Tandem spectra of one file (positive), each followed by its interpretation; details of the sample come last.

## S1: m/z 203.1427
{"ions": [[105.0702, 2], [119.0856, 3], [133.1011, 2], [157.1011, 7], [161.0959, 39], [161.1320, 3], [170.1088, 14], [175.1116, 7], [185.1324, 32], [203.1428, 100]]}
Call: Likely formula C14H18O ([M+H]+, ion C14H19O+). Estimated probability 0.71. RT 10.4 min.
Peaks:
- 105.0702 = C8H9+
- 119.0856 = C9H11+
- 133.1011 = C10H13+
- 157.1011 = C12H13+
- 161.0959 = C11H13O+
- 161.1320 = C12H17+
- 170.1088 = C13H14+•
- 175.1116 = C12H15O+
- 185.1324 = C14H17+
- 203.1428 = precursor

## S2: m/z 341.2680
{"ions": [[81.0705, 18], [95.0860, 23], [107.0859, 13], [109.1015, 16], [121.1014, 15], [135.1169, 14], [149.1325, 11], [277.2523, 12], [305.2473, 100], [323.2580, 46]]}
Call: The ion is C20H37O4+. Estimated probability 1.00. RT 10.4 min.
Peaks:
- 81.0705 = C6H9+
- 95.0860 = C7H11+
- 107.0859 = C8H11+
- 109.1015 = C8H13+
- 121.1014 = C9H13+
- 135.1169 = C10H15+
- 149.1325 = C11H17+
- 323.2580 = C20H35O3+

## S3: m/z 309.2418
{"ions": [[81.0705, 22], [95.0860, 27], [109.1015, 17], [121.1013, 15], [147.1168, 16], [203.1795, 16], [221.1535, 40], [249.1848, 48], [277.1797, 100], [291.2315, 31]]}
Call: The ion is C19H33O3+. Estimated probability 0.99. RT 10.4 min.
Peaks:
- 81.0705 = C6H9+
- 95.0860 = C7H11+
- 109.1015 = C8H13+
- 121.1013 = C9H13+
- 147.1168 = C11H15+
- 203.1795 = C15H23+
- 221.1535 = C14H21O2+
- 249.1848 = C16H25O2+

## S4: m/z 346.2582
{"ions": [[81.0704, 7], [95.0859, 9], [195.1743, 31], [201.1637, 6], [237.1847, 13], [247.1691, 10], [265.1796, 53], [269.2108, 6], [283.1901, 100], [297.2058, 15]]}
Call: Likely formula C18H32O5 ([M+NH4]+, ion C18H36NO5+). RT 10.4 min.

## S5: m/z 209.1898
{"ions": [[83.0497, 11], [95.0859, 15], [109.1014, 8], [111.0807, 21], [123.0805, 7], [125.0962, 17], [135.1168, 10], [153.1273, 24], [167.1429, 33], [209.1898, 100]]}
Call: The ion is C14H25O+. Estimated probability 1.00. RT 10.4 min.
Candidates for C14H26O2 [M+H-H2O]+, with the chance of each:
- 0.30 2,4,7,9-Tetramethyl-5-decyne-4,7-diol, CC(C)CC(C)(O)C#CC(C)(O)CC(C)C
- 0.70 none of these
Peaks:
- 83.0497 = C5H7O+
- 95.0859 = C7H11+
- 109.1014 = C8H13+
- 111.0807 = C7H11O+
- 123.0805 = C8H11O+
- 125.0962 = C8H13O+
- 135.1168 = C10H15+
- 153.1273 = C10H17O+
- 167.1429 = C11H19O+
- 209.1898 = precursor

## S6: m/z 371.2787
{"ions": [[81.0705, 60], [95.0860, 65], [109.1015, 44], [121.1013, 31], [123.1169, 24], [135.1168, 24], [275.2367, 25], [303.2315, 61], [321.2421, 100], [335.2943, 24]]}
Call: Likely formula C21H38O5 ([M+H]+, ion C21H39O5+). Estimated probability 0.90. RT 10.4 min.
Peaks:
- 81.0705 = C6H9+
- 95.0860 = C7H11+
- 109.1015 = C8H13+
- 121.1013 = C9H13+
- 123.1169 = C9H15+
- 135.1168 = C10H15+
- 275.2367 = C19H31O+

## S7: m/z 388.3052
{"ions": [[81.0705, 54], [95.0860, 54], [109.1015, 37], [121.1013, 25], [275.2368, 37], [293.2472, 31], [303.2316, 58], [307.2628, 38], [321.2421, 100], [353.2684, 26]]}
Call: Likely formula C21H38O5 ([M+NH4]+, ion C21H42NO5+). Estimated probability 0.99. RT 10.4 min.
Peaks:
- 81.0705 = C6H9+
- 95.0860 = C7H11+
- 109.1015 = C8H13+
- 121.1013 = C9H13+
- 275.2368 = C19H31O+

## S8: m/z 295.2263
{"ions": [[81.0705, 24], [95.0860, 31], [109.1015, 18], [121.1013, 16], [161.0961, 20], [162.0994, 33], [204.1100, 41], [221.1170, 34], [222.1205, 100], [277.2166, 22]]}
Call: Likely formula C18H30O3 ([M+H]+, ion C18H31O3+). Some main peaks are unassigned, so the spectrum may be mixed. RT 10.4 min.

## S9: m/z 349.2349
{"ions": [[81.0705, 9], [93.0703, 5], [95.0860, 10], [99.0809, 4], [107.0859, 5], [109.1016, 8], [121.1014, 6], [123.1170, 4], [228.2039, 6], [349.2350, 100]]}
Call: Likely formula C19H34O4 ([M+Na]+, ion C19H34NaO4+). Another ion of the same compound would help confirm this. Estimated probability 0.83. RT 10.5 min.
Peaks:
- 81.0705 = C6H9+
- 93.0703 = C7H9+
- 95.0860 = C7H11+
- 99.0809 = C6H11O+
- 107.0859 = C8H11+
- 109.1016 = C8H13+
- 121.1014 = C9H13+
- 123.1170 = C9H15+
- 349.2350 = precursor

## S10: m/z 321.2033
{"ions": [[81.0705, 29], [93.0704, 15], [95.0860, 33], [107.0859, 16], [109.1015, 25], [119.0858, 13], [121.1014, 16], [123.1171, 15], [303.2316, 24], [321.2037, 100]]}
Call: Ion formula probably C17H30NaO4+. Estimated probability 0.59. RT 10.5 min.
Peaks:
- 81.0705 = C6H9+
- 93.0704 = C7H9+
- 95.0860 = C7H11+
- 107.0859 = C8H11+
- 109.1015 = C8H13+
- 119.0858 = C9H11+
- 121.1014 = C9H13+
- 123.1171 = C9H15+
- 321.2037 = precursor

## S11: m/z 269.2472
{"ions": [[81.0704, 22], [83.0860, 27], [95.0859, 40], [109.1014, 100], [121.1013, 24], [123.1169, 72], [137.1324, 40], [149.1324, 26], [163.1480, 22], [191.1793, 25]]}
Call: Likely formula C17H32O2 ([M+H]+, ion C17H33O2+). Estimated probability 0.83. RT 10.5 min.
Peaks:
- 81.0704 = C6H9+
- 83.0860 = C6H11+
- 95.0859 = C7H11+
- 109.1014 = C8H13+
- 121.1013 = C9H13+
- 123.1169 = C9H15+
- 137.1324 = C10H17+
- 191.1793 = C14H23+

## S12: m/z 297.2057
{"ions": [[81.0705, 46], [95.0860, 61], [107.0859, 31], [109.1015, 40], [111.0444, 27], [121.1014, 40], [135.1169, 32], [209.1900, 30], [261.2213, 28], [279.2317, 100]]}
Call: The ion is C17H29O4+. Estimated probability 0.96. RT 10.5 min.
Peaks:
- 81.0705 = C6H9+
- 95.0860 = C7H11+
- 107.0859 = C8H11+
- 109.1015 = C8H13+
- 111.0444 = C6H7O2+
- 121.1014 = C9H13+
- 135.1169 = C10H15+
- 209.1900 = C14H25O+

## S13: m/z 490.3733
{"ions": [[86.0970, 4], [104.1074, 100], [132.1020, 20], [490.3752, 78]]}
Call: [M+H]+ of C26H51NO7; probably LDGCC 16:0, CCCCCCCCCCCCCCCC(=O)OCC(O)COC(OCC[N+](C)(C)C)C(=O)[O-] or a near isomer. Estimated probability 0.84. RT 10.6 min.
Candidates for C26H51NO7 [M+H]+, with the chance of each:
- 0.84 LDGCC 16:0, CCCCCCCCCCCCCCCC(=O)OCC(O)COC(OCC[N+](C)(C)C)C(=O)[O-]
- 0.16 none of these
Peaks:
- 86.0970 = C5H12N+
- 104.1074 = C5H14NO+
- 132.1020 = C6H14NO2+
- 490.3752 = precursor

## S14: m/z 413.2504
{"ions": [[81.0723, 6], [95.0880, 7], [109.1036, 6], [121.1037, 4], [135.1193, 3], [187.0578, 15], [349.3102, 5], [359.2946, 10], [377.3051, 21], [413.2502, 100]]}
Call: Ion formula probably C20H38NaO7+. Another ion of the same compound would help confirm this. RT 10.6 min.

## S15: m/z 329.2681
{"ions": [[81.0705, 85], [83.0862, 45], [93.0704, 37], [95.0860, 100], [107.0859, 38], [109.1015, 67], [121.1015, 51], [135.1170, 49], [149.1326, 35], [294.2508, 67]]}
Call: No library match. No confident formula. Fragments with one fitting formula: 121.1015 C9H13+, 109.1015 C8H13+, 107.0859 C8H11+, 95.0860 C7H11+, 93.0704 C7H9+, 83.0862 C6H11+, 81.0705 C6H9+. RT 10.6 min.

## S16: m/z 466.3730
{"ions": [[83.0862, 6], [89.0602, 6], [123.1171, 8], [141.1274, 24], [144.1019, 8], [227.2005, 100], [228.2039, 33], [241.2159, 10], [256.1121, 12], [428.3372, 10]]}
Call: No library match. No confident formula. Fragments with one fitting formula: 144.1019 C7H14NO2+, 141.1274 C9H17O+, 123.1171 C9H15+, 89.0602 C4H9O2+, 83.0862 C6H11+. RT 10.6 min.

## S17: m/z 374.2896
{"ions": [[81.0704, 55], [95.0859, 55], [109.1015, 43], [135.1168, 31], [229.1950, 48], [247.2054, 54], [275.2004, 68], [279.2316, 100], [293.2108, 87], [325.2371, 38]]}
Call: Likely formula C20H36O5 ([M+NH4]+, ion C20H40NO5+). Estimated probability 0.99. RT 10.6 min.
Peaks:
- 81.0704 = C6H9+
- 95.0859 = C7H11+
- 109.1015 = C8H13+
- 135.1168 = C10H15+
- 229.1950 = C17H25+
- 247.2054 = C17H27O+
- 275.2004 = C18H27O2+

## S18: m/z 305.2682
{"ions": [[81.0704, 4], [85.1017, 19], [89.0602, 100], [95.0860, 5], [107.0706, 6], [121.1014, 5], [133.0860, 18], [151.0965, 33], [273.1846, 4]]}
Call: [M+H]+ of C17H36O4; probably 2-[2-(2-undecoxyethoxy)ethoxy]ethanol, CCCCCCCCCCCOCCOCCOCCO or a near isomer. Likely class: Organooxygen compounds. Estimated probability 0.70. RT 10.6 min.
Candidates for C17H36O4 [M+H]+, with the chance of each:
- 0.70 2-[2-(2-undecoxyethoxy)ethoxy]ethanol, CCCCCCCCCCCOCCOCCOCCO
- 0.03 2-[2-[2-(8-methyldecoxy)ethoxy]ethoxy]ethanol, CCC(C)CCCCCCCOCCOCCOCCO
- 0.27 none of these
Peaks:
- 85.1017 = C6H13+
- 95.0860 = C7H11+
- 107.0706 = C4H11O3+
- 121.1014 = C9H13+
- 151.0965 = C6H15O4+

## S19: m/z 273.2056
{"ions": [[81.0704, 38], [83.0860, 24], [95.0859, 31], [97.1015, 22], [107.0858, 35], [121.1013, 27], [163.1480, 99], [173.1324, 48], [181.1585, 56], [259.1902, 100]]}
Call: Likely formula C15H28O4 ([M+H]+, ion C15H29O4+). Estimated probability 0.99. RT 10.6 min.
Candidates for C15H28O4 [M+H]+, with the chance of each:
- 0.15 Dimethyl brassylate, COC(=O)CCCCCCCCCCCC(=O)OC
- 0.85 none of these
Peaks:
- 81.0704 = C6H9+
- 83.0860 = C6H11+
- 95.0859 = C7H11+
- 97.1015 = C7H13+
- 107.0858 = C8H11+
- 121.1013 = C9H13+
- 163.1480 = C12H19+
- 173.1324 = C13H17+
- 181.1585 = C12H21O+
- 259.1902 = C14H27O4+

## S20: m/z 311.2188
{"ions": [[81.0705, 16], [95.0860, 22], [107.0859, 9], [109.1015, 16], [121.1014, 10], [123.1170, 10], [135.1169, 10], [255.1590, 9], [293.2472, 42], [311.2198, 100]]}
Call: Likely formula C16H32O4 ([M+Na]+, ion C16H32NaO4+). Estimated probability 0.74. RT 10.6 min.
Peaks:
- 81.0705 = C6H9+
- 95.0860 = C7H11+
- 107.0859 = C8H11+
- 109.1015 = C8H13+
- 121.1014 = C9H13+
- 123.1170 = C9H15+
- 135.1169 = C10H15+
- 311.2198 = precursor

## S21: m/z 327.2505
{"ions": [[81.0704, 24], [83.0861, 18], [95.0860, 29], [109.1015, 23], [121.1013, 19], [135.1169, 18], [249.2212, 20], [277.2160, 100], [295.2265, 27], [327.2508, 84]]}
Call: The ion is C17H36NaO4+. Another ion of the same compound would help confirm this. Estimated probability 0.98. RT 10.7 min.
Peaks:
- 81.0704 = C6H9+
- 83.0861 = C6H11+
- 95.0860 = C7H11+
- 109.1015 = C8H13+
- 121.1013 = C9H13+
- 135.1169 = C10H15+
- 249.2212 = C17H29O+
- 327.2508 = precursor

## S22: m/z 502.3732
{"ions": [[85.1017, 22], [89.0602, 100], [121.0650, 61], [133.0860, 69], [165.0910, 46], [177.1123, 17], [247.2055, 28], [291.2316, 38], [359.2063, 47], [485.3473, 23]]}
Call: [M+NH4]+ of C27H48O7; a weak lead is CCCCCCCCCc1ccc(OCCOCCOCCOCCOCCOCCO)cc1 or something close to it. Likely class: Benzene and substituted derivatives. Estimated probability 0.51. RT 10.7 min.
Candidates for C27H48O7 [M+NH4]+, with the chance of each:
- 0.21 CCCCCCC(C)(C)c1ccc(OCCOCCOCCOCCOCCOCCO)cc1
- 0.14 CCCCCCCCCc1ccc(OCCOCCOCCOCCOCCOCCO)cc1
- 0.65 none of these
Peaks:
- 85.1017 = C6H13+
- 121.0650 = C8H9O+
- 165.0910 = C10H13O2+
- 247.2055 = C17H27O+
- 485.3473 = C27H49O7+

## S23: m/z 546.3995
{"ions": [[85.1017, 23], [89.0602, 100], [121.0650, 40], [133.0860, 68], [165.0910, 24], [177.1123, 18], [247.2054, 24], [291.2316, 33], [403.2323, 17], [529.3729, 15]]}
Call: [M+NH4]+ of C29H52O8; a weak lead is CCCCCCCCCc1ccc(OCCOCCOCCOCCOCCOCCOCCO)cc1 or something close to it. Estimated probability 0.52. RT 10.7 min.
Candidates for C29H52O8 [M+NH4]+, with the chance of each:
- 0.22 CCCCCCCCCc1ccc(OCCOCCOCCOCCOCCOCCOCCO)cc1
- 0.18 CCCCCCC(C)(C)c1ccc(OCCOCCOCCOCCOCCOCCOCCO)cc1
- 0.60 none of these
Peaks:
- 85.1017 = C6H13+
- 121.0650 = C8H9O+
- 165.0910 = C10H13O2+
- 247.2054 = C17H27O+

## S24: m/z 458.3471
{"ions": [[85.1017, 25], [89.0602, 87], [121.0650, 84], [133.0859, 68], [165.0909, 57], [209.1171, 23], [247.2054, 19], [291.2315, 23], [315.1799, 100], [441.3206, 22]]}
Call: The ion is C25H48NO6+. Likely class: Benzene and substituted derivatives. Estimated probability 1.00. RT 10.7 min.
Peaks:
- 85.1017 = C6H13+
- 121.0650 = C8H9O+
- 165.0909 = C10H13O2+
- 209.1171 = C12H17O3+
- 247.2054 = C17H27O+

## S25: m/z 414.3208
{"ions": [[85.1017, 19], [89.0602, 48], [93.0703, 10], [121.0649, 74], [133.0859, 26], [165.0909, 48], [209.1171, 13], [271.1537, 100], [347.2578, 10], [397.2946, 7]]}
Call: The ion is C23H44NO5+. Estimated probability 1.00. RT 10.7 min.
Peaks:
- 85.1017 = C6H13+
- 93.0703 = C7H9+
- 121.0649 = C8H9O+
- 165.0909 = C10H13O2+
- 209.1171 = C12H17O3+

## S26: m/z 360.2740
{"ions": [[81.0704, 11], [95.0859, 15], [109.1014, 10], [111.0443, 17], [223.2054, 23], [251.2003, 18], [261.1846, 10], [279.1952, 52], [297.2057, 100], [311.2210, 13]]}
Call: Likely formula C19H34O5 ([M+NH4]+, ion C19H38NO5+). RT 10.7 min.

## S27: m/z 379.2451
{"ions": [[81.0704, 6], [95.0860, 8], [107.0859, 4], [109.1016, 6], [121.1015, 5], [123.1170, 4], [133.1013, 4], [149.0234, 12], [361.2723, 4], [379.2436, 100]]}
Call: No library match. Ranked ion formulas (unconfirmed): C20H36NaO5+ (score 0.11, explains 82%). Fragments with one fitting formula: 149.0234 C8H5O3+, 133.1013 C10H13+, 123.1170 C9H15+, 121.1015 C9H13+, 109.1016 C8H13+, 107.0859 C8H11+, 95.0860 C7H11+, 81.0704 C6H9+. RT 10.7 min.

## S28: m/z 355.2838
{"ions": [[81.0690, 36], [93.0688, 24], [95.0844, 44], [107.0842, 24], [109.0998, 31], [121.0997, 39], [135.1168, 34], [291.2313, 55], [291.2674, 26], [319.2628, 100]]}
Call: The ion is C21H39O4+. A better scan would help confirm this. RT 10.7 min.

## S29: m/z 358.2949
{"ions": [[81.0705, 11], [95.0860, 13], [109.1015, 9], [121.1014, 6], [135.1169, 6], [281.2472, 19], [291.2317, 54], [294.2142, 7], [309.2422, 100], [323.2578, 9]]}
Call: Likely formula C20H36O4 ([M+NH4]+, ion C20H40NO4+). RT 10.8 min.

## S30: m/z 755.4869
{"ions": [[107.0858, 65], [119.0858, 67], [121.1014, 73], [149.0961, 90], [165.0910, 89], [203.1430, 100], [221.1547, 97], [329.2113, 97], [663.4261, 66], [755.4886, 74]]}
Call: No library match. Ranked ion formulas (unconfirmed): C48H67O7+ (score 0.54, explains 96%); C41H72O10P+ (score 0.13, explains 96%). If right, neutral C48H66O7, [M+H]+. Assuming C48H67O7+: peaks explained: 663.4261 C41H59O7+, 329.2113 C21H29O3+, 221.1547 C14H21O2+, 203.1430 C14H19O+, 165.0910 C10H13O2+, 149.0961 C10H13O+, 121.1014 C9H13+, 119.0858 C9H11+, 107.0858 C8H11+. RT 10.8 min.

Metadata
Source given for the study: environmental samples
MS platform: Q Exactive
Study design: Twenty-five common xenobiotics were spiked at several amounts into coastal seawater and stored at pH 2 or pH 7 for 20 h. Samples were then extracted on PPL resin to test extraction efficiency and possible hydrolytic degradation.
Material: seawater extracted on PPL resin
Dose: 10 ng
Treatment: xenobiotic mix spike
Storage ph: 2
Setting: coastal seawater pier
Time: 20 h
Project: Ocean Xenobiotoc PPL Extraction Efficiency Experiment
